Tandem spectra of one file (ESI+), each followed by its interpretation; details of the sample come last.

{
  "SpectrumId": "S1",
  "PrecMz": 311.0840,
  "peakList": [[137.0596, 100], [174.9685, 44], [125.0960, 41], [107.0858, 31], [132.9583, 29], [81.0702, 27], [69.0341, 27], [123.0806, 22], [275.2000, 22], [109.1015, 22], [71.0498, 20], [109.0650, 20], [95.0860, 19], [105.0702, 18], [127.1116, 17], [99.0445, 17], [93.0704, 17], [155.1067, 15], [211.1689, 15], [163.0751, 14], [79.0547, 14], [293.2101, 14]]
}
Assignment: Low-mass fragments fit 109.1015 C8H13+, 107.0858 C8H11+, 105.0702 C8H9+, 95.0860 C7H11+, 93.0704 C7H9+, 81.0702 C6H9+, 79.0547 C6H7+, 71.0498 C4H7O+, 69.0341 C4H5O+. No confident formula. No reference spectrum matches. Eluted at 3.3 min.

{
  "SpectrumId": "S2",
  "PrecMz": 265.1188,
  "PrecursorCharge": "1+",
  "peakList": [[173.0595, 100, "C11H9O2+ (C2H8N2O2 lost)"], [205.0857, 89, "C12H13O3+ (CH4N2O lost)"], [145.0646, 79, "C10H9O+"], [217.0855, 60], [117.0699, 40, "C9H9+"], [190.0622, 38, "C11H10O3+•"], [115.0543, 18, "C9H7+"], [203.0701, 17, "C12H11O3+ (CH6N2O lost)"], [156.0567, 16, "C11H8O+•"], [235.0959, 9], [155.0599, 8, "C10H7N2+"], [91.0546, 7, "C7H7+"], [99.0443, 6, "C5H7O2+"], [93.0700, 6, "C7H9+"], [247.1324, 5], [159.0803, 5, "C11H11O+"], [81.0702, 5, "C6H9+"], [103.0544, 5, "C8H7+"], [147.0800, 5, "C10H11O+"], [105.0699, 5, "C8H9+"], [161.0961, 5, "C11H13O+"], [202.0626, 4]]
}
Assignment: Likely formula C13H16N2O4 ([M+H]+, ion C13H17N2O4+). Eluted at 3.4 min.

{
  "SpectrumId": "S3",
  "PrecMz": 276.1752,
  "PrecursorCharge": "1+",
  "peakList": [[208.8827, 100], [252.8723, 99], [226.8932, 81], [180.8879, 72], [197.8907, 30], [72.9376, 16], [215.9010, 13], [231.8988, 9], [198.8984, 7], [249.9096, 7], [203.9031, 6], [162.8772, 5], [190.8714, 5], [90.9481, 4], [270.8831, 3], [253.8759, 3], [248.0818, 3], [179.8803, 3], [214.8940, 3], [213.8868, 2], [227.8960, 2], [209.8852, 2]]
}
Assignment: Ion formula probably C20H22N+. Some main peaks are unassigned, so the spectrum may be mixed. Eluted at 3.4 min.

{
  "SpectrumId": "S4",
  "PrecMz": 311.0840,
  "peakList": [[311.0800, 100, "precursor"], [156.0766, 58, "C6H10N3O2+"], [108.0446, 45, "C6H6NO+"], [156.0112, 36, "C6H6NO2S+"], [92.0498, 22, "C6H6N+"], [245.1028, 10, "C12H13N4O2+ (H2O2S lost)"], [173.0582, 6, "C9H7N3O+•"], [65.0392, 6, "C5H5+"], [154.0609, 6, "C6H8N3O2+"], [68.0500, 5, "C4H6N+"], [218.0227, 5, "C6H8N3O4S+ (C6H7N lost)"], [110.0601, 5, "C6H8NO+"], [127.0502, 4, "C5H7N2O2+"], [155.0687, 4], [230.0791, 3], [141.0532, 2], [93.0577, 2], [80.0500, 1], [79.0183, 1], [96.0448, 1], [157.0484, 1], [99.0557, 1]]
}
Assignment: [M+H]+ of C12H14N4O4S, probably Sulfadimethoxine, COc1cc(NS(=O)(=O)c2ccc(N)cc2)nc(OC)n1. Class: Benzene and substituted derivatives. Eluted at 3.8 min.
Ranked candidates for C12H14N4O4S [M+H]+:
  Sulfadimethoxine, COc1cc(NS(=O)(=O)c2ccc(N)cc2)nc(OC)n1, p=0.79
  sulphamoprine, COc1cc(OC)nc(NS(=O)(=O)c2ccc(N)cc2)n1, p=0.09
  Sulfadoxine, COc1ncnc(NS(=O)(=O)c2ccc(N)cc2)c1OC, p=0.05
  other, p=0.07

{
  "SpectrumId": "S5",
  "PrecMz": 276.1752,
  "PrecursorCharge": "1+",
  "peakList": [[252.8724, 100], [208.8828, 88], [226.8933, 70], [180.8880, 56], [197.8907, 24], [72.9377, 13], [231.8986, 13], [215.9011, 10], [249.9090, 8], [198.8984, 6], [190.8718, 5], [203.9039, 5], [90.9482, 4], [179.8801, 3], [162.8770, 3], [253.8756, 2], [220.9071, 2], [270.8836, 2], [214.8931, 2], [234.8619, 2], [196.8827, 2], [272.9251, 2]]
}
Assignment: Ion formula probably C20H22N+. Some main peaks are unassigned, so the spectrum may be mixed. Eluted at 4.1 min.

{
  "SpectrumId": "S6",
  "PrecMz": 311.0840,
  "peakList": [[125.0962, 100, "C8H13O+"], [69.0340, 42, "C4H5O+"], [107.0858, 35, "C8H11+"], [123.0806, 32, "C8H11O+"], [275.1998, 29], [293.2109, 28], [81.0704, 28, "C6H9+"], [193.1585, 27], [105.0702, 26, "C8H9+"], [95.0858, 25, "C7H11+"], [211.1687, 23], [71.0497, 23, "C4H7O+"], [155.1064, 23, "C9H15O2+"], [109.1013, 22, "C8H13+"], [311.0800, 21, "precursor"], [127.1119, 19], [189.1275, 19, "C11H15N3+•"], [93.0705, 18, "C7H9+"], [99.0807, 18, "C6H11O+"], [67.0547, 17, "C5H7+"], [293.1743, 16], [119.0856, 16, "C9H11+"]]
}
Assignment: Tentatively Sulfadimethoxine, COc1cc(NS(=O)(=O)c2ccc(N)cc2)nc(OC)n1 or a related isomer (C12H14N4O4S, [M+H]+). A better scan would help confirm this. Eluted at 4.2 min.
Ranked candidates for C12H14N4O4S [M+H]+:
  Sulfadimethoxine, COc1cc(NS(=O)(=O)c2ccc(N)cc2)nc(OC)n1, p=0.31
  Sulfadoxine, COc1ncnc(NS(=O)(=O)c2ccc(N)cc2)c1OC, p=0.06
  sulphamoprine, COc1cc(OC)nc(NS(=O)(=O)c2ccc(N)cc2)n1, p=0.05
  other, p=0.58

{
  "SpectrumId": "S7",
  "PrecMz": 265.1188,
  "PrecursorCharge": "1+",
  "peakList": [[99.0444, 100, "C5H7O2+"], [247.1325, 91], [93.0703, 90, "C7H9+"], [173.0591, 72, "C11H9O2+ (C2H8N2O2 lost)"], [95.0857, 63, "C7H11+"], [81.0704, 62, "C6H9+"], [205.1218, 60], [205.0854, 57, "C12H13O3+ (CH4N2O lost)"], [109.0650, 56, "C7H9O+"], [145.0644, 55, "C10H9O+"], [161.0960, 52, "C11H13O+"], [107.0856, 50, "C8H11+"], [121.1012, 50, "C9H13+"], [67.0548, 48, "C5H7+"], [95.0495, 47, "C6H7O+"], [187.1113, 46], [71.0497, 46, "C4H7O+"], [105.0701, 45, "C8H9+"], [159.1167, 44, "C12H15+"], [119.0856, 42, "C9H11+"], [147.0804, 39, "C10H11O+"], [85.0652, 38, "C5H9O+"]]
}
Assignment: [M+H]+ of C13H16N2O4, probably Phenylacetylglutamine, NC(=O)CCC(NC(=O)Cc1ccccc1)C(=O)O. Class: Carboxylic acids and derivatives. A better scan would help confirm this. Eluted at 4.4 min.
Ranked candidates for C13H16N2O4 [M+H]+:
  Phenylacetylglutamine, NC(=O)CCC(NC(=O)Cc1ccccc1)C(=O)O, p=0.75
  (2-phenylacetyl) (2S)-2,5-diamino-5-oxopentanoate, NC(=O)CCC(N)C(=O)OC(=O)Cc1ccccc1, p=0.03
  other, p=0.22

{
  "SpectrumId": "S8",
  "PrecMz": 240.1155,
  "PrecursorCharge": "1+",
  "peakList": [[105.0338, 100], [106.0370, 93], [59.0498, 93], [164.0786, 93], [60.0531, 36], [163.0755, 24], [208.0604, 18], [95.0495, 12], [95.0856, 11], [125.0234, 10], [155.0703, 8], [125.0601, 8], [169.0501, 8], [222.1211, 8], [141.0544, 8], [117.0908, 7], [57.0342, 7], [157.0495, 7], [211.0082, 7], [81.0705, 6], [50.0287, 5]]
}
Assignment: Low-mass fragments fit 95.0856 C7H11+, 81.0705 C6H9+, 59.0498 C3H7O+, 57.0342 C3H5O+. No confident formula. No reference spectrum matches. Eluted at 4.5 min.

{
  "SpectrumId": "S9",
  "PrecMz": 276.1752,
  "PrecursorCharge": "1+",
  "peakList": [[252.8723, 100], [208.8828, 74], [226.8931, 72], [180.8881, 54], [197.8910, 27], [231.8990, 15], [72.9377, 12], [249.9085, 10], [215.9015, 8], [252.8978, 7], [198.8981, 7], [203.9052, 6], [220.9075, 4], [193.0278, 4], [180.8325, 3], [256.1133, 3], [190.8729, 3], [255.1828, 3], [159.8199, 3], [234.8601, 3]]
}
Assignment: Ion formula probably C20H22N+. Some main peaks are unassigned, so the spectrum may be mixed. Eluted at 4.8 min.

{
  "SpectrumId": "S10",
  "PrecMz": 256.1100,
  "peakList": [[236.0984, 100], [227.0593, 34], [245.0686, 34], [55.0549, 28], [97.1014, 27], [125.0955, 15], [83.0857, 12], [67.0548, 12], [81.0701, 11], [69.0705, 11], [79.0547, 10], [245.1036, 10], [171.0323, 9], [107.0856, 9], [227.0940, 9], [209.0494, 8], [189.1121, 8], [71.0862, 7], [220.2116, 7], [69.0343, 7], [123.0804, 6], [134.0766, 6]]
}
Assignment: Ion formula probably C13H19ClNO2+. A better scan would help confirm this. Some main peaks are unassigned, so the spectrum may be mixed. Eluted at 4.8 min.

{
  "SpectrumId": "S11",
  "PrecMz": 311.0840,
  "peakList": [[293.2104, 100], [67.0548, 38, "C5H7+"], [95.0858, 36, "C7H11+"], [109.1014, 31, "C8H13+"], [71.0861, 31, "C5H11+"], [81.0703, 28, "C6H9+"], [275.1998, 27], [151.1119, 26, "C10H15O+"], [55.0550, 23, "C4H7+"], [125.0960, 23, "C8H13O+"], [93.0701, 23, "C7H9+"], [79.0547, 21, "C6H7+"], [139.1118, 20, "C9H15O+"], [99.0809, 20, "C6H11O+"], [107.0857, 20, "C8H11+"], [119.0853, 17, "C9H11+"], [155.1064, 17, "C9H15O2+"], [177.1274, 15, "C10H15N3+•"], [83.0859, 14, "C6H11+"], [99.0443, 14, "C5H7O2+"], [83.0497, 14, "C5H7O+"], [123.0806, 13, "C8H11O+"]]
}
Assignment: Ion formula probably C12H15N4O4S+. A better scan would help confirm this. Eluted at 4.9 min.
Ranked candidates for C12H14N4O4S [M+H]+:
  Sulfadimethoxine, COc1cc(NS(=O)(=O)c2ccc(N)cc2)nc(OC)n1, p=0.24
  Sulfadoxine, COc1ncnc(NS(=O)(=O)c2ccc(N)cc2)c1OC, p=0.05
  other, p=0.71

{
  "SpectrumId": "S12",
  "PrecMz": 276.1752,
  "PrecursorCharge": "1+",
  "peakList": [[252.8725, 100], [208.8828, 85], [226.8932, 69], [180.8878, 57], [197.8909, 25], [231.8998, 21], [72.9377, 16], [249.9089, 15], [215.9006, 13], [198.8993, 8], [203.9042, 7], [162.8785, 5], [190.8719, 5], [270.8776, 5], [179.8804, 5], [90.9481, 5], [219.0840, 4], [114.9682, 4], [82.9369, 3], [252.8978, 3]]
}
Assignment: Ion formula probably C20H22N+. Some main peaks are unassigned, so the spectrum may be mixed. Eluted at 5.2 min.

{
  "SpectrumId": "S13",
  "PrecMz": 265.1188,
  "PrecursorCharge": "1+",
  "peakList": [[99.0444, 100, "C5H7O2+"], [93.0702, 79, "C7H9+"], [247.1322, 72], [135.0808, 58, "C9H11O+"], [81.0704, 58, "C6H9+"], [205.1226, 58], [95.0859, 55, "C7H11+"], [95.0494, 49, "C6H7O+"], [107.0859, 46, "C8H11+"], [119.0856, 45, "C9H11+"], [121.1012, 44, "C9H13+"], [145.1011, 43, "C11H13+"], [207.1012, 43, "C12H15O3+ (CH2N2O lost)"], [105.0701, 43, "C8H9+"], [91.0546, 37, "C7H7+ benzyl/tropylium"], [159.1168, 36, "C12H15+"], [137.0960, 36, "C9H13O+"], [229.1218, 36], [123.0804, 34, "C8H11O+"], [79.0547, 34, "C6H7+"], [67.0547, 34, "C5H7+"], [161.0960, 34, "C11H13O+"]]
}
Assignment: [M+H]+ of C13H16N2O4, probably Phenylacetylglutamine, NC(=O)CCC(NC(=O)Cc1ccccc1)C(=O)O. A better scan would help confirm this. Eluted at 5.2 min.
Ranked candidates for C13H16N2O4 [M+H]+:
  Phenylacetylglutamine, NC(=O)CCC(NC(=O)Cc1ccccc1)C(=O)O, p=0.75
  other, p=0.25

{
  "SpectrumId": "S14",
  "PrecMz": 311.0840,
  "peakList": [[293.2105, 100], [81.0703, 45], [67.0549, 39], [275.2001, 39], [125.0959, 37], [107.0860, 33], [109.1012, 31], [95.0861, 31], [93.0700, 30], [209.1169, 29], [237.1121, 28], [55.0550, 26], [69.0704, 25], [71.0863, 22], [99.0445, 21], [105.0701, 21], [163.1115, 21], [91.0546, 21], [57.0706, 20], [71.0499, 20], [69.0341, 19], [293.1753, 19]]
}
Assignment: Low-mass fragments fit 109.1012 C8H13+, 107.0860 C8H11+, 105.0701 C8H9+, 95.0861 C7H11+, 93.0700 C7H9+, 91.0546 C7H7+, 81.0703 C6H9+, 71.0863 C5H11+, 71.0499 C4H7O+, 69.0704 C5H9+, 69.0341 C4H5O+, 67.0549 C5H7+, 57.0706 C4H9+, 55.0550 C4H7+. Possible markers: 91.0546 (benzyl or tropylium). No confident formula. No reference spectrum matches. Eluted at 5.4 min.

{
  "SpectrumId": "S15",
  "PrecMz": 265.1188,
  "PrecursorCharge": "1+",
  "peakList": [[99.0443, 100, "C5H7O2+"], [93.0703, 84, "C7H9+"], [247.1326, 82], [95.0857, 68, "C7H11+"], [205.1223, 57], [109.0649, 56, "C7H9O+"], [105.0701, 51, "C8H9+"], [121.1011, 50, "C9H13+"], [81.0702, 49, "C6H9+"], [67.0548, 47, "C5H7+"], [145.1010, 47, "C11H13+"], [135.0806, 42, "C9H11O+"], [95.0494, 42, "C6H7O+"], [123.0806, 41, "C8H11O+"], [121.0648, 41, "C8H9O+"], [79.0548, 40, "C6H7+"], [107.0856, 38, "C8H11+"], [229.1227, 37], [55.0550, 36, "C4H7+"], [137.0958, 36, "C9H13O+"], [247.1684, 36], [109.1010, 33, "C8H13+"]]
}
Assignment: Ion formula probably C13H17N2O4+. A better scan would help confirm this. Eluted at 5.6 min.
Ranked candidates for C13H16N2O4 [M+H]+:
  Phenylacetylglutamine, NC(=O)CCC(NC(=O)Cc1ccccc1)C(=O)O, p=0.17
  other, p=0.83

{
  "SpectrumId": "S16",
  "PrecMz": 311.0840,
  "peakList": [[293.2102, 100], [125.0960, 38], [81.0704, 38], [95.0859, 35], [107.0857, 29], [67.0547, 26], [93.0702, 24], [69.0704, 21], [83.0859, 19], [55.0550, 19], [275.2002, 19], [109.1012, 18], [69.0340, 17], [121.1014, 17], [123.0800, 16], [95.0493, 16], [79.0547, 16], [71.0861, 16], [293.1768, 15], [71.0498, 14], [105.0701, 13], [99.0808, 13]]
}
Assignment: Low-mass fragments fit 109.1012 C8H13+, 107.0857 C8H11+, 105.0701 C8H9+, 95.0859 C7H11+, 93.0702 C7H9+, 83.0859 C6H11+, 81.0704 C6H9+, 79.0547 C6H7+, 71.0861 C5H11+, 71.0498 C4H7O+, 69.0704 C5H9+, 67.0547 C5H7+, 55.0550 C4H7+. No confident formula. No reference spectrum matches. Eluted at 6.2 min.

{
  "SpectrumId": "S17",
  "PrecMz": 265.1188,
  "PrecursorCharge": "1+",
  "peakList": [[93.0703, 100, "C7H9+"], [121.1010, 73, "C9H13+"], [247.1312, 73], [99.0443, 70, "C5H7O2+"], [95.0859, 59, "C7H11+"], [107.0857, 59, "C8H11+"], [81.0703, 57, "C6H9+"], [109.0651, 57, "C7H9O+"], [161.0960, 53, "C11H13O+"], [205.1221, 53], [67.0548, 48, "C5H7+"], [95.0494, 48, "C6H7O+"], [55.0550, 47, "C4H7+"], [159.1172, 47, "C12H15+"], [105.0699, 45, "C8H9+"], [79.0548, 44, "C6H7+"], [145.1005, 43, "C11H13+"], [71.0496, 42, "C4H7O+"], [119.0854, 41, "C9H11+"], [187.1115, 39], [207.1010, 39, "C12H15O3+ (CH2N2O lost)"], [149.0959, 39, "C10H13O+"]]
}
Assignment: Ion formula C13H17N2O4+; adduct and structure open. A better scan would help confirm this. Eluted at 7.0 min.

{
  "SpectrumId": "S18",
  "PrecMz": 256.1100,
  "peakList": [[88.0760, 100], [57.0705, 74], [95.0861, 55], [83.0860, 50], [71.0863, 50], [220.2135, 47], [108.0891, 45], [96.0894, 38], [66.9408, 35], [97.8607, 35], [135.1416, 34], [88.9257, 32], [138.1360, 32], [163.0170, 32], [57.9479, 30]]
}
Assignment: Ion formula probably C13H19ClNO2+. A better scan would help confirm this. Eluted at 7.8 min.

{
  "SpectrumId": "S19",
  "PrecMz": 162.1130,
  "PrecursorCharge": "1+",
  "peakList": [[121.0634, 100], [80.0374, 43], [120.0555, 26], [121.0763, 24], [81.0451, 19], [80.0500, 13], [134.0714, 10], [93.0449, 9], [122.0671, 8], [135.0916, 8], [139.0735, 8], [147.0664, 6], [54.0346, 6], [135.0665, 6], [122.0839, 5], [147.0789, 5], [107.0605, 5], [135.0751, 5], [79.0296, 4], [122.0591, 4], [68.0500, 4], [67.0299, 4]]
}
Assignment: Ion formula C7H16NO3+; adduct and structure open. A better scan would help confirm this. Some main peaks are unassigned, so the spectrum may be mixed. Eluted at 9.8 min.

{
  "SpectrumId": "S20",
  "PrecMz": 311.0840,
  "peakList": [[110.0714, 100, "C5H8N3+"], [134.0712, 51, "C7H8N3+"], [270.1460, 50], [190.1087, 45], [149.0823, 43, "C7H9N4+"], [202.1086, 43], [95.0610, 41, "C5H7N2+"], [151.0976, 40, "C7H11N4+"], [68.0502, 36, "C4H6N+"], [136.0878, 34], [268.1309, 33], [98.0714, 32, "C4H8N3+"], [138.0902, 30, "C6H10N4+•"], [122.0716, 30, "C6H8N3+"], [161.0808, 29], [67.0297, 28, "C3H3N2+"], [238.2177, 27], [109.0760, 27, "C6H9N2+"], [269.1519, 27], [61.9516, 26]]
}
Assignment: Ion formula probably C14H17Cl2N4+. Eluted at 11.2 min.
Ranked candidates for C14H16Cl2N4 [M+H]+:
  Cc1nc(N)nc(N)c1CCCc1ccc(Cl)c(Cl)c1, p=0.35
  other, p=0.65

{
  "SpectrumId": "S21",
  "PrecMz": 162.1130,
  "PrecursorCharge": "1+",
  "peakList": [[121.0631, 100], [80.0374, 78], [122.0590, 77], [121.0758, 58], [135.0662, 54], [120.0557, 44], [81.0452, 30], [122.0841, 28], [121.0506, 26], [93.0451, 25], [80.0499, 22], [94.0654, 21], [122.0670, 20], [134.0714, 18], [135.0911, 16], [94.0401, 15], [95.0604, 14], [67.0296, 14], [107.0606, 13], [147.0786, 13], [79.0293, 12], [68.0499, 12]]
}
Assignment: Ion formula C7H16NO3+; adduct and structure open. A better scan would help confirm this. Some main peaks are unassigned, so the spectrum may be mixed. Eluted at 11.2 min.

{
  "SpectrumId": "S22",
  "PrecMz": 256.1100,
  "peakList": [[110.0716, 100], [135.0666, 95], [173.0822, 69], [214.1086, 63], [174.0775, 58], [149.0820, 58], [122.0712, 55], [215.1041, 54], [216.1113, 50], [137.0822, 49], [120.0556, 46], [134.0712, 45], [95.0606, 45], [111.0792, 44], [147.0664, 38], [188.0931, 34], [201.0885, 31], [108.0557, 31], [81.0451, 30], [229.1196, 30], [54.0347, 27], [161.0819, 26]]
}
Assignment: Low-mass fragments fit 95.0606 C5H7N2+, 81.0451 C4H5N2+, 54.0347 C3H4N+. No confident formula. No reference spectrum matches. Eluted at 11.3 min.

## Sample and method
Mass spectrometer: Q Exactive Plus
Run type: blank
Study: Swabbing Project Massive Documents data
